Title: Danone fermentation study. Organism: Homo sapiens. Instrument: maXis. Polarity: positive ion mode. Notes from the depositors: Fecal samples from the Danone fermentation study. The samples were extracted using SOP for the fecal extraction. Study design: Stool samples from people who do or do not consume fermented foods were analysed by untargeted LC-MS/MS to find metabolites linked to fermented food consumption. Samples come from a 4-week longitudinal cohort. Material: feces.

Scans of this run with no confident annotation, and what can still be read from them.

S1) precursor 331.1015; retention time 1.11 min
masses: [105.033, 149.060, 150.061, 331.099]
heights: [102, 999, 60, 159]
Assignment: Ion formula probably C12H20NaO9+. Another ion of the same compound would help confirm this.
Peak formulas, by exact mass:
- 331.099 C12H20NaO9+ (precursor)
- 149.060 C9H9O2+
- 105.033 C7H5O+

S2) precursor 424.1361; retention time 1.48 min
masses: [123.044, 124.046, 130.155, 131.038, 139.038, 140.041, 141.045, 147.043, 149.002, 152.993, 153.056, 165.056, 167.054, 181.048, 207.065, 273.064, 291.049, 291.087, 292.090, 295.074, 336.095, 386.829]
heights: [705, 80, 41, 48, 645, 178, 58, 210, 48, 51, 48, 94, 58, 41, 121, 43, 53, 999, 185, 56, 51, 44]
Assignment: Low-mass fragments fit 123.044 C7H7O2+. Formula candidates: C19H26N3O4S2+ 0.28. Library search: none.

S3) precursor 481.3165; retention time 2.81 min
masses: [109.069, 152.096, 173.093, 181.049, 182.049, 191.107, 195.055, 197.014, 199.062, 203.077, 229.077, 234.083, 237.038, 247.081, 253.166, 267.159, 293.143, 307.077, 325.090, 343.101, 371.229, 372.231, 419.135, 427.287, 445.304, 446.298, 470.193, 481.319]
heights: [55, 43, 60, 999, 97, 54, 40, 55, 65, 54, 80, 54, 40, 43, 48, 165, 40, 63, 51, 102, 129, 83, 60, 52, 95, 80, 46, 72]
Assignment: Ion C27H45O7+, likely [M+H]+ of C27H44O7; structure open. Likely class: Steroids and steroid derivatives. This scan alone may not settle the call.
Peak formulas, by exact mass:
- 481.319 C27H45O7+ (precursor)
- 267.159 C15H23O4+
- 253.166 C11H25O6+
- 247.081 C10H15O7+
- 237.038 C11H9O6+
- 191.107 C12H15O2+
- 181.049 C9H9O4+
Chance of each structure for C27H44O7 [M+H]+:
- Ecdysterone, CC(C)(O)CCC(O)C(C)(O)C1CCC2(O)C3=CC(=O)C4CC(O)C(O)CC4(C)C3CCC12C: 20%
- something else: 80%

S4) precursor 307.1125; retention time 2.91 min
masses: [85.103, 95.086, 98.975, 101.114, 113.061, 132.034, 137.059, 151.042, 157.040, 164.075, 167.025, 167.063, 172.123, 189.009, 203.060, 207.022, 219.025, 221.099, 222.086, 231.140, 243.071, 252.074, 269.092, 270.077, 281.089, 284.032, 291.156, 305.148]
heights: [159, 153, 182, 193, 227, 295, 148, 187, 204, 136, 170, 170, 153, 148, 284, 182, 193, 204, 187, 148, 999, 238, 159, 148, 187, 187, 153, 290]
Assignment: Low-mass fragments fit 95.086 C7H11+. No confident formula. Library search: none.

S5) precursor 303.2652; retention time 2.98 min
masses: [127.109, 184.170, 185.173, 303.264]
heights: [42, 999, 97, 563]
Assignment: Formula candidates: C16H35N2O3+ 0.11. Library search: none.

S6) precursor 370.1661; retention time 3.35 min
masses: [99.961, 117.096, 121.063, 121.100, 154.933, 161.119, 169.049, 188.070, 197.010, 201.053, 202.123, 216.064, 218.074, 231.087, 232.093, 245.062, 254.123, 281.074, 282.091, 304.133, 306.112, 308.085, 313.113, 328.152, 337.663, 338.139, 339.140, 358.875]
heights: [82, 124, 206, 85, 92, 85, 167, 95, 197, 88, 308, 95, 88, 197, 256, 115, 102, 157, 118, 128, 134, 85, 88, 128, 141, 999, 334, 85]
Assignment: Mass differences fit CH4O to 338.139. Low-mass fragments fit 121.100 C9H13+. No confident formula. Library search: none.

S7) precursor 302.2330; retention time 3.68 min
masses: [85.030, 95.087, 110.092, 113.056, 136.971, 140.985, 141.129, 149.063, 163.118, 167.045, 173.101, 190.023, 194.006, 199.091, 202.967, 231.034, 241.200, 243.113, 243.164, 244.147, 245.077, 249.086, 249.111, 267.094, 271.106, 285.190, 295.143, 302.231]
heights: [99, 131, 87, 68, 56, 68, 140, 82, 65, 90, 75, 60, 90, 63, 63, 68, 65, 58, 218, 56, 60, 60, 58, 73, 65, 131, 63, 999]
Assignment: Ion formula probably C16H32NO4+. This scan alone may not settle the call.

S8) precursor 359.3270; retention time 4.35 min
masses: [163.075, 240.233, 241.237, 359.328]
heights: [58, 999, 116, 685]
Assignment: [M]+ of C20H43N2O3; probably CCCCCCCCCCCC(=O)NCCC[N+](C)(C)CC(O)CO or a near isomer. Likely class: Fatty Acyls.
Peak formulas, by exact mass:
- 359.328 C20H43N2O3+ (precursor)
- 240.233 C15H30NO+
Chance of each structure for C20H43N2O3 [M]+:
- CCCCCCCCCCCC(=O)NCCC[N+](C)(C)CC(O)CO: 74%
- something else: 26%
